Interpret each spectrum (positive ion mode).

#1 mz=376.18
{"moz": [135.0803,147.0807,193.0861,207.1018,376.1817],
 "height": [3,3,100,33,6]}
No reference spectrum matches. No confident formula. tR 9.4 min.

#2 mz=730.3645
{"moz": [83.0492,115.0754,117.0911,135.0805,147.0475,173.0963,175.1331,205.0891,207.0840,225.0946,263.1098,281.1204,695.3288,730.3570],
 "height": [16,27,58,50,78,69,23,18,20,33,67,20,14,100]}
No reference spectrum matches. No confident formula. Small ions: 135.0805 C9H11O+, 117.0911 C6H13O2+, 115.0754 C6H11O2+. tR 9.4 min.

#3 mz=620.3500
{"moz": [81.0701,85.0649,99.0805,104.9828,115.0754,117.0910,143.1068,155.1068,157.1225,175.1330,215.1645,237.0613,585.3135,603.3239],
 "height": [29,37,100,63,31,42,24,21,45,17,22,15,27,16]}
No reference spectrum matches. No confident formula. Small ions: 157.1225 C9H17O2+, 117.0910 C6H13O2+, 99.0805 C6H11O+. tR 9.4 min.

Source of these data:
Source given for the study: environmental samples
Instrument: Q Exactive
Preparation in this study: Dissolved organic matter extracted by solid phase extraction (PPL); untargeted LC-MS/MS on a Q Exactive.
Extract: solid phase extraction PPL
Material: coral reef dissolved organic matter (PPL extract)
Setting: coral reef incubation experiment
Study: Coral reef DOM - REACTOME Hawaii 2017
Repository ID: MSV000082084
